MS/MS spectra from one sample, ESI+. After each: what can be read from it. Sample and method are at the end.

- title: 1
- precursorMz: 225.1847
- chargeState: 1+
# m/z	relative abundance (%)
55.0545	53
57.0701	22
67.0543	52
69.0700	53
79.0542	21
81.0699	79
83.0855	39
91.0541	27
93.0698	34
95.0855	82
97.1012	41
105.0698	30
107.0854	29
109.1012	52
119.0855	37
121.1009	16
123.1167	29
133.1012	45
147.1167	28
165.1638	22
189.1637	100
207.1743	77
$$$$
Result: Neutral losses: H2O to 207.1743, 2 H2O to 189.1637, C2H4O2 to 165.1638. Small ions: 165.1638 C12H21+, 123.1167 C9H15+, 121.1009 C9H13+, 109.1012 C8H13+, 107.0854 C8H11+, 97.1012 C7H13+, 95.0855 C7H11+, 93.0698 C7H9+, 83.0855 C6H11+, 81.0699 C6H9+, 79.0542 C6H7+, 69.0700 C5H9+, 67.0543 C5H7+, 57.0701 C4H9+, 55.0545 C4H7+. No confident formula. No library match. RT 168 s.

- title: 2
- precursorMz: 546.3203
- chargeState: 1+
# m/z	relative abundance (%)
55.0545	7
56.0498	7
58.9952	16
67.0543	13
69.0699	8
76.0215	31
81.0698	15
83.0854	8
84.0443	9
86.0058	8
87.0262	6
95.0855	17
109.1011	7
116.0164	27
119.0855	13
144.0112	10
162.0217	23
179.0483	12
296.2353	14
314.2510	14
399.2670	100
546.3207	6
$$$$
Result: C26H48N3O7S+; most likely C26H47N3O7S as [M+H]+. No structure assigned. Class: Carboxylic acids and derivatives. Confidence 0.89. RT 170 s.
Peak assignments: 55.0545 = C4H7+ | 56.0498 = C3H6N+ | 58.9952 = C2H3S+ | 67.0543 = C5H7+ | 69.0699 = C5H9+ | 76.0215 = C2H6NS+ | 81.0698 = C6H9+ | 83.0854 = C6H11+ | 84.0443 = C4H6NO+ | 86.0058 = C3H4NS+ | 87.0262 = C4H7S+ | 95.0855 = C7H11+ | 109.1011 = C8H13+ | 116.0164 = C4H6NOS+ | 119.0855 = C9H11+ | 144.0112 = C5H6NO2S+ | 162.0217 = C5H8NO3S+ | 314.2510 = C18H36NOS+ | 399.2670 = C21H39N2O3S+ | 546.3207 = C26H48N3O7S+ precursor

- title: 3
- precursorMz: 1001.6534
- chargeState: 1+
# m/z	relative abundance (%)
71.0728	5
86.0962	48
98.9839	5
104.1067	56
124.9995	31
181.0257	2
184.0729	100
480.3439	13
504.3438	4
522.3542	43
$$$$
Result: Small ions: 104.1067 C5H14NO+, 86.0962 C5H12N+. Often a marker: 104.1067 (choline); isomers are possible. No confident formula. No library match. RT 177 s.

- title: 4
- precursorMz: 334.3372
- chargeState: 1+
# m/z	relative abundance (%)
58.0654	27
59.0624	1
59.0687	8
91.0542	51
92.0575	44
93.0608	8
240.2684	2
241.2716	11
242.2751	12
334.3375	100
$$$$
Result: Best ion formula, uncertain: C23H42N+. The selected precursor is its M+2 isotope peak. RT 177 s.

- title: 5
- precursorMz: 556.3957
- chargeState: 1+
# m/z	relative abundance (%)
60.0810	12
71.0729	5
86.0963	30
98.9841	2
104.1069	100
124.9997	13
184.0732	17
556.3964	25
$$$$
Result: Best ion formula, uncertain: C27H59NO8P+. This ion alone may not settle the call. Confidence 0.53. RT 178 s.
Peak assignments: 60.0810 = C3H10N+ | 86.0963 = C5H12N+ | 104.1069 = C5H14NO+ | 124.9997 = C2H6O4P+ | 184.0732 = C5H15NO4P+ | 556.3964 = C27H59NO8P+ precursor

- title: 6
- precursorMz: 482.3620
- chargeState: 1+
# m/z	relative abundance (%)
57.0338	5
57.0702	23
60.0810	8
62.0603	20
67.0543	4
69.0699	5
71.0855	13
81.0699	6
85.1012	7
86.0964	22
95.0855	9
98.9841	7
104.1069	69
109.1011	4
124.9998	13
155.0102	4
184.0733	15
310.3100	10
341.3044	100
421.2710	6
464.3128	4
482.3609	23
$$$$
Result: A weak lead: LPC O-16:0, C24H52NO6P, [M+H]+. Confidence 0.62. RT 180 s.
Peak assignments: 57.0338 = C3H5O+ | 57.0702 = C4H9+ | 60.0810 = C3H10N+ | 62.0603 = C2H8NO+ | 67.0543 = C5H7+ | 69.0699 = C5H9+ | 71.0855 = C5H11+ | 81.0699 = C6H9+ | 85.1012 = C6H13+ | 86.0964 = C5H12N+ | 95.0855 = C7H11+ | 98.9841 = H4O4P+ | 104.1069 = C5H14NO+ | 124.9998 = C2H6O4P+ | 155.0102 = C3H8O5P+ | 184.0733 = C5H15NO4P+ | 310.3100 = C20H40NO+ | 341.3044 = C21H41O3+ | 482.3609 = C24H53NO6P+ precursor

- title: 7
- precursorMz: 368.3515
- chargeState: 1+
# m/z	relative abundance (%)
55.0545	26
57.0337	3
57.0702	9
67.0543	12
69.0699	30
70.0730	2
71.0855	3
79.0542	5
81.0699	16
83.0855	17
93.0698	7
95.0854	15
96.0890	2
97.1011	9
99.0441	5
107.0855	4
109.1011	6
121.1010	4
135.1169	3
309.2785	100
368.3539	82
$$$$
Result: A weak lead: FA 18:1 ester of choline, C23H46NO2, [M]+. Confidence 0.61. RT 180 s.
Peak assignments: 55.0545 = C4H7+ | 57.0702 = C4H9+ | 67.0543 = C5H7+ | 69.0699 = C5H9+ | 79.0542 = C6H7+ | 81.0699 = C6H9+ | 83.0855 = C6H11+ | 93.0698 = C7H9+ | 95.0854 = C7H11+ | 97.1011 = C7H13+ | 99.0441 = C5H7O2+ | 107.0855 = C8H11+ | 109.1011 = C8H13+ | 121.1010 = C9H13+ | 309.2785 = C20H37O2+ (loss of C3H9N) | 368.3539 = C23H46NO2+ precursor

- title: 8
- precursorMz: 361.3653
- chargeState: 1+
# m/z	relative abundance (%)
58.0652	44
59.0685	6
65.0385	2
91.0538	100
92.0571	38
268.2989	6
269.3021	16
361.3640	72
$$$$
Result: Cetalkonium, CCCCCCCCCCCCCCCC[N+](C)(C)Cc1ccccc1 or a close isomer (C25H46N, [M]+). The selected precursor is its M+1 isotope peak. Confidence 0.90. RT 181 s.

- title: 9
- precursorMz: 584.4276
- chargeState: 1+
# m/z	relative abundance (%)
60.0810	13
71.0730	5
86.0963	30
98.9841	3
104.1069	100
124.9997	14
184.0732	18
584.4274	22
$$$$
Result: Best ion formula, uncertain: C29H63NO8P+. This ion alone may not settle the call. Confidence 0.70. RT 186 s.
Peak assignments: 60.0810 = C3H10N+ | 86.0963 = C5H12N+ | 104.1069 = C5H14NO+ | 124.9997 = C2H6O4P+ | 184.0732 = C5H15NO4P+ | 584.4274 = C29H63NO8P+ precursor

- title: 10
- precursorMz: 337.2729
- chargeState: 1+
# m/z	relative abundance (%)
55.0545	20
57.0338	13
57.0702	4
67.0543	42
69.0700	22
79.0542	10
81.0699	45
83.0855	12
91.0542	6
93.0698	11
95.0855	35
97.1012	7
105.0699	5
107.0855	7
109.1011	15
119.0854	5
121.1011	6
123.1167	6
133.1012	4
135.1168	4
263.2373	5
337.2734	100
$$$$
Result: Likely the lipid MG 18:2 (C21H38O4, [M+H-H2O]+). Confidence 0.70. RT 188 s.
Peak assignments: 55.0545 = C4H7+ | 57.0338 = C3H5O+ | 57.0702 = C4H9+ | 67.0543 = C5H7+ | 69.0700 = C5H9+ | 79.0542 = C6H7+ | 81.0699 = C6H9+ | 83.0855 = C6H11+ | 91.0542 = C7H7+ | 93.0698 = C7H9+ | 95.0855 = C7H11+ | 97.1012 = C7H13+ | 105.0699 = C8H9+ | 107.0855 = C8H11+ | 109.1011 = C8H13+ | 119.0854 = C9H11+ | 121.1011 = C9H13+ | 123.1167 = C9H15+ | 133.1012 = C10H13+ | 135.1168 = C10H15+ | 263.2373 = C18H31O+ (loss of C3H6O2) | 337.2734 = C21H37O3+ precursor

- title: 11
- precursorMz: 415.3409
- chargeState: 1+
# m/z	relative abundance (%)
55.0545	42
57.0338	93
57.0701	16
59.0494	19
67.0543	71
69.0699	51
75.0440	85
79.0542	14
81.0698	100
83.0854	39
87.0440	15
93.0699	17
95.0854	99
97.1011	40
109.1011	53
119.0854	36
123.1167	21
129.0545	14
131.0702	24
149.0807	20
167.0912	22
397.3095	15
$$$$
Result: C24H47O5+; most likely C24H46O5 as [M+H]+. No structure assigned. Class: Glycerolipids. Confidence 0.77. RT 188 s.
Peak assignments: 55.0545 = C4H7+ | 57.0338 = C3H5O+ | 57.0701 = C4H9+ | 59.0494 = C3H7O+ | 67.0543 = C5H7+ | 69.0699 = C5H9+ | 75.0440 = C3H7O2+ | 79.0542 = C6H7+ | 81.0698 = C6H9+ | 83.0854 = C6H11+ | 87.0440 = C4H7O2+ | 93.0699 = C7H9+ | 95.0854 = C7H11+ | 97.1011 = C7H13+ | 109.1011 = C8H13+ | 119.0854 = C9H11+ | 123.1167 = C9H15+ | 129.0545 = C6H9O3+ | 131.0702 = C6H11O3+ | 149.0807 = C6H13O4+ | 167.0912 = C6H15O5+
Chance of each structure for C24H48O6 [M+H-H2O]+: 3-(2,3-Dihydroxypropoxy)-2-hydroxypropyl stearate, CCCCCCCCCCCCCCCCCC(=O)OCC(O)COCC(O)CO (0.11) | [2-(2,3-dihydroxypropoxy)-3-hydroxypropyl] octadecanoate, CCCCCCCCCCCCCCCCCC(=O)OCC(CO)OCC(O)CO (0.03) | none of these (0.86)

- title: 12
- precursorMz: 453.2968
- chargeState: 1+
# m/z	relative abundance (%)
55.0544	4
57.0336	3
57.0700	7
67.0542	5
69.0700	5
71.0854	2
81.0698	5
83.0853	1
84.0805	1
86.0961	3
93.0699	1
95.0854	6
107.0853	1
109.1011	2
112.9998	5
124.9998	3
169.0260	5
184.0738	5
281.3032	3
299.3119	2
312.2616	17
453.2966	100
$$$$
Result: Small ions: 109.1011 C8H13+, 107.0853 C8H11+, 95.0854 C7H11+, 93.0699 C7H9+, 86.0961 C5H12N+, 84.0805 C5H10N+, 83.0853 C6H11+, 81.0698 C6H9+, 71.0854 C5H11+, 69.0700 C5H9+, 67.0542 C5H7+, 57.0700 C4H9+, 57.0336 C3H5O+, 55.0544 C4H7+. No confident formula. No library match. RT 189 s.

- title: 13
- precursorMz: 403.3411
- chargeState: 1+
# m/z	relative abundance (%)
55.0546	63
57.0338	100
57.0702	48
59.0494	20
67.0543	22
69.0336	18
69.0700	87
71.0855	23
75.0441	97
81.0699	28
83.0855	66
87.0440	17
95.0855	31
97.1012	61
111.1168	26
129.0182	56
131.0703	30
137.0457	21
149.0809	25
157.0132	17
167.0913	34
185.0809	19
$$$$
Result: Best ion formula, uncertain: C23H47O5+. Confidence 0.52. RT 190 s.
Peak assignments: 55.0546 = C4H7+ | 57.0338 = C3H5O+ | 57.0702 = C4H9+ | 59.0494 = C3H7O+ | 67.0543 = C5H7+ | 69.0336 = C4H5O+ | 69.0700 = C5H9+ | 71.0855 = C5H11+ | 75.0441 = C3H7O2+ | 81.0699 = C6H9+ | 83.0855 = C6H11+ | 87.0440 = C4H7O2+ | 95.0855 = C7H11+ | 97.1012 = C7H13+ | 111.1168 = C8H15+ | 131.0703 = C6H11O3+ | 149.0809 = C6H13O4+ | 167.0913 = C6H15O5+

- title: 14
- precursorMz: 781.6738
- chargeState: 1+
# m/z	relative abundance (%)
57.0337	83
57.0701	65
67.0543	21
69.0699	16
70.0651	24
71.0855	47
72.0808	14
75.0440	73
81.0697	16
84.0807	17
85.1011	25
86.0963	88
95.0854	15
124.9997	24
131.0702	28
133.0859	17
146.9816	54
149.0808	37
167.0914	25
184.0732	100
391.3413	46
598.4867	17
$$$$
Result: Small ions: 167.0914 C6H15O5+, 149.0808 C6H13O4+, 133.0859 C6H13O3+, 131.0702 C6H11O3+, 95.0854 C7H11+, 86.0963 C5H12N+, 85.1011 C6H13+, 84.0807 C5H10N+, 81.0697 C6H9+, 75.0440 C3H7O2+, 72.0808 C4H10N+, 71.0855 C5H11+, 70.0651 C4H8N+, 69.0699 C5H9+, 67.0543 C5H7+, 57.0701 C4H9+, 57.0337 C3H5O+. Often a marker: 133.0859 (polyethylene glycol unit), 84.0807 (lysine or pipecolate immonium), 70.0651 (proline immonium); isomers are possible. No confident formula. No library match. RT 193 s.

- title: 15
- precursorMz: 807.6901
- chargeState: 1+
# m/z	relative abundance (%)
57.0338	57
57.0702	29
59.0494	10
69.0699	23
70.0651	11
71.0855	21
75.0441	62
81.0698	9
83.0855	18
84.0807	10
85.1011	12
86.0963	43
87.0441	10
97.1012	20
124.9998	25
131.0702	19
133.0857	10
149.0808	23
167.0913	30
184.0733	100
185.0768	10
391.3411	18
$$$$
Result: Small ions: 167.0913 C6H15O5+, 149.0808 C6H13O4+, 133.0857 C6H13O3+, 131.0702 C6H11O3+, 97.1012 C7H13+, 87.0441 C4H7O2+, 86.0963 C5H12N+, 85.1011 C6H13+, 84.0807 C5H10N+, 83.0855 C6H11+, 81.0698 C6H9+, 75.0441 C3H7O2+, 71.0855 C5H11+, 70.0651 C4H8N+, 69.0699 C5H9+, 59.0494 C3H7O+, 57.0702 C4H9+, 57.0338 C3H5O+. No confident formula. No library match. RT 193 s.

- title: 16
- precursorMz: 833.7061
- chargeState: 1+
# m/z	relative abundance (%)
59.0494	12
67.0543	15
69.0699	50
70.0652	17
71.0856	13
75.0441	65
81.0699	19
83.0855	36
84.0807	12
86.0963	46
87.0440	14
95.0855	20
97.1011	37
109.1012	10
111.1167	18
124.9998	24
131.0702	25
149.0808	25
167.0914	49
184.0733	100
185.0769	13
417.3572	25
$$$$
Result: Small ions: 167.0914 C6H15O5+, 149.0808 C6H13O4+, 131.0702 C6H11O3+, 111.1167 C8H15+, 109.1012 C8H13+, 97.1011 C7H13+, 95.0855 C7H11+, 87.0440 C4H7O2+, 86.0963 C5H12N+, 84.0807 C5H10N+, 83.0855 C6H11+, 81.0699 C6H9+, 75.0441 C3H7O2+, 71.0856 C5H11+, 70.0652 C4H8N+, 69.0699 C5H9+, 67.0543 C5H7+, 59.0494 C3H7O+. Often a marker: 70.0652 (proline immonium); isomers are possible. No confident formula. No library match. RT 194 s.

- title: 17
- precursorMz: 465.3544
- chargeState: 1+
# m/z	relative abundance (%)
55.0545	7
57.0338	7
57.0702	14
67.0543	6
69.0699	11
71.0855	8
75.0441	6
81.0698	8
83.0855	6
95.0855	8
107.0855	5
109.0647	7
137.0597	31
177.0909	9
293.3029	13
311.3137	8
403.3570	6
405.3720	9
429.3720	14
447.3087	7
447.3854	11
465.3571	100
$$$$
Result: Small ions: 137.0597 C8H9O2+, 109.0647 C7H9O+, 107.0855 C8H11+, 95.0855 C7H11+, 83.0855 C6H11+, 81.0698 C6H9+, 75.0441 C3H7O2+, 71.0855 C5H11+, 69.0699 C5H9+, 67.0543 C5H7+, 57.0702 C4H9+, 57.0338 C3H5O+, 55.0545 C4H7+. No confident formula. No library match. RT 196 s.

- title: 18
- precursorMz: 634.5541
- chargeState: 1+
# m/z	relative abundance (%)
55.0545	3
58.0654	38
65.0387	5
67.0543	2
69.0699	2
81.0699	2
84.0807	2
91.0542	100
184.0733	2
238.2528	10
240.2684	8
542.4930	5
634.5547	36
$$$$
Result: Tentative formulas, best first: C43H72NO2+ (score 0.88, explains 97%). Assuming C43H72NO2+: fragments: 542.4930 C36H64NO2+, 240.2684 C16H34N+, 238.2528 C16H32N+, 91.0542 C7H7+, 65.0387 C5H5+. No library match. RT 200 s.

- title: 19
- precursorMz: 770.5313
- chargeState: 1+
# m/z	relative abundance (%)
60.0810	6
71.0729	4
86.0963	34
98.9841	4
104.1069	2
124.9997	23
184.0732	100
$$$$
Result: A weak lead: PC 34:4;O, C42H76NO9P, [M+H]+. Confidence 0.69. RT 201 s.
Peak assignments: 60.0810 = C3H10N+ | 86.0963 = C5H12N+ | 98.9841 = H4O4P+ | 124.9997 = C2H6O4P+ | 184.0732 = C5H15NO4P+

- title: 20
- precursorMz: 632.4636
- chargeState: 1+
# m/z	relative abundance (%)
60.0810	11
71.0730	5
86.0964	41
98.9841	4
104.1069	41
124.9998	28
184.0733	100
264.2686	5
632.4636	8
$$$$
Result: Likely the lipid LPC 26:2 (C34H66NO7P, [M+H]+). Confidence 0.71. RT 204 s.
Peak assignments: 60.0810 = C3H10N+ | 86.0964 = C5H12N+ | 104.1069 = C5H14NO+ | 124.9998 = C2H6O4P+ | 184.0733 = C5H15NO4P+ | 264.2686 = C18H34N+ | 632.4636 = C34H67NO7P+ precursor

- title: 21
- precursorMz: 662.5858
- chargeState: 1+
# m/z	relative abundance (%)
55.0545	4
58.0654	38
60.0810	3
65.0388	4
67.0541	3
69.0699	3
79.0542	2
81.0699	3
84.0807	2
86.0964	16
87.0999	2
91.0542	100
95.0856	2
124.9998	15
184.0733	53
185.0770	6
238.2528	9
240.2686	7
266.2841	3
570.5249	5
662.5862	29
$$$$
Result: Small ions: 91.0542 C7H7+, 86.0964 C5H12N+, 58.0654 C3H8N+. Often a marker: 91.0542 (benzyl or tropylium); isomers are possible. No confident formula. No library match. RT 206 s.

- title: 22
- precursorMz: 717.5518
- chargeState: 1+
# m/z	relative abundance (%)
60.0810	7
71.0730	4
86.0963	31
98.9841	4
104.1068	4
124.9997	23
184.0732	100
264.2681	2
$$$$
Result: C39H78N2O7P+; most likely C39H77N2O7P as [M+H]+. No structure assigned. Confidence 0.85. RT 214 s.
Peak assignments: 60.0810 = C3H10N+ | 86.0963 = C5H12N+ | 124.9997 = C2H6O4P+ | 184.0732 = C5H15NO4P+

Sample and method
Sample origin: Mus musculus
Acquired on: Q Exactive
Preparation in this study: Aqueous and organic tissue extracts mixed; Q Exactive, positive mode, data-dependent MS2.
Sample: method: Q Exactive, positive mode, ddMS2; material: oesophagus tissue; extract: aqueous and organic extracts mixed
Data set: Mice GIMap Oesophagus Positive
